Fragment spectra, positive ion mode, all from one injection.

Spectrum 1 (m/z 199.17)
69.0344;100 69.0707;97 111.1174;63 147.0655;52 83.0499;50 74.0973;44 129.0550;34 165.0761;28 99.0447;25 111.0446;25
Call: Fragments with one fitting formula: 111.1174 C8H15+, 99.0447 C5H7O2+. Formula: undetermined. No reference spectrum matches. tR 3.3 min.

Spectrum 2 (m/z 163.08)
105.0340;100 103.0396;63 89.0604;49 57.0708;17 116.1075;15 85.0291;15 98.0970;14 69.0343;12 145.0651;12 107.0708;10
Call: Formula: undetermined. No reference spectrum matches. tR 3.3 min.

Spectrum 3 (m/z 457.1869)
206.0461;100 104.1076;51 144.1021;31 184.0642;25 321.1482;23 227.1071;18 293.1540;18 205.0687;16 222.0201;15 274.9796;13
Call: Fragments with one fitting formula: 144.1021 C7H14NO2+, 104.1076 C5H14NO+. Possible markers: 104.1076 (choline). Formula: undetermined. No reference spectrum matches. tR 3.3 min.

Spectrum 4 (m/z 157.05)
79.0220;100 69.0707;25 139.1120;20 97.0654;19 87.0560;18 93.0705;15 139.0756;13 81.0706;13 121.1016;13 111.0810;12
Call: Fragments with one fitting formula: 97.0654 C6H9O+. Formula: undetermined. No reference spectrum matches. tR 3.3 min.

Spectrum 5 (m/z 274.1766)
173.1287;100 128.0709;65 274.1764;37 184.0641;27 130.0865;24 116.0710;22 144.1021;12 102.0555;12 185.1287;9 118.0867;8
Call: Fragments with one fitting formula: 173.1287 C8H17N2O2+, 144.1021 C7H14NO2+, 130.0865 C6H12NO2+, 128.0709 C6H10NO2+, 116.0710 C5H10NO2+. Formula: undetermined. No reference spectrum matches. tR 3.3 min.

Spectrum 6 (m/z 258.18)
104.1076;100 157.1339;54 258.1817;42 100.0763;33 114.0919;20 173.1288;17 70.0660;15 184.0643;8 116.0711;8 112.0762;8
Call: Fragments with one fitting formula: 173.1288 C8H17N2O2+, 157.1339 C8H17N2O+, 114.0919 C6H12NO+, 104.1076 C5H14NO+, 100.0763 C5H10NO+. Possible markers: 104.1076 (choline). Formula: undetermined. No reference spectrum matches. tR 3.3 min.

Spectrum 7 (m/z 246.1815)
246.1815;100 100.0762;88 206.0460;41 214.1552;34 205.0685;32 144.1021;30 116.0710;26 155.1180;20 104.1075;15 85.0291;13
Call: Fragments with one fitting formula: 155.1180 C8H15N2O+, 144.1021 C7H14NO2+, 116.0710 C5H10NO2+, 104.1075 C5H14NO+, 100.0762 C5H10NO+. Possible markers: 104.1075 (choline). Formula: undetermined. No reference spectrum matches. tR 3.4 min.

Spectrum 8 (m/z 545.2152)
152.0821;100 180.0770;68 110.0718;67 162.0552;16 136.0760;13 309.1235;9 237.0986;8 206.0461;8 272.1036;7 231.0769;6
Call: Fragments with one fitting formula: 152.0821 C7H10N3O+, 136.0760 C8H10NO+, 110.0718 C5H8N3+. Possible markers: 110.0718 (histidine immonium). Formula: undetermined. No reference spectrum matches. tR 3.4 min.

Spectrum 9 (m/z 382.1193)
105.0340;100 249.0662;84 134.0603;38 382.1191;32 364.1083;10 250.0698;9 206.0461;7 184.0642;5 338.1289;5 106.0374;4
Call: Formula: undetermined. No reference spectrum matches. tR 3.4 min.

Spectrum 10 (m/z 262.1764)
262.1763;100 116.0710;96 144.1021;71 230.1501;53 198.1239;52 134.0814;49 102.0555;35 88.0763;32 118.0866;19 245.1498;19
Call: Fragments with one fitting formula: 144.1021 C7H14NO2+, 134.0814 C5H12NO3+, 116.0710 C5H10NO2+, 102.0555 C4H8NO2+, 88.0763 C4H10NO+. Formula: undetermined. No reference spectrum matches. tR 3.4 min.

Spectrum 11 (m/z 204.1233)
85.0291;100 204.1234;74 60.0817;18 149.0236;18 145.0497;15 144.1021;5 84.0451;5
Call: Fragments with one fitting formula: 145.0497 C6H9O4+, 144.1021 C7H14NO2+. Formula: undetermined. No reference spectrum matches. tR 3.4 min.

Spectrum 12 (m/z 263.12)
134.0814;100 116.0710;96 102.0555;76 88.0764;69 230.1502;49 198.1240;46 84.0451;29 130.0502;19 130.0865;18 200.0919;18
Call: Fragments with one fitting formula: 134.0814 C5H12NO3+. Formula: undetermined. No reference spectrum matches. tR 3.4 min.

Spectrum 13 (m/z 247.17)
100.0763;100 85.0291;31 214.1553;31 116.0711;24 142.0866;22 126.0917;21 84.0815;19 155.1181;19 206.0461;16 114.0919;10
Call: Formula: undetermined. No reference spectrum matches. tR 3.4 min.

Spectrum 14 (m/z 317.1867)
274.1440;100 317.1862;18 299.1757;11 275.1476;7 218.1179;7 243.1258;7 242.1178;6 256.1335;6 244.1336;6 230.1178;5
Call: Likely metal adduct ion. Confidence 0.59. tR 3.5 min.

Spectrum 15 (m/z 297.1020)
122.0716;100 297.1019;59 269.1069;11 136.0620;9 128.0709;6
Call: Fragments with one fitting formula: 128.0709 C6H10NO2+, 122.0716 C6H8N3+. Formula: undetermined. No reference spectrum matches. tR 3.5 min.

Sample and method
Organism or sample type: Aspergillus terreus
Instrument: Q Exactive
Study: FAC-MS A terreus
Accession: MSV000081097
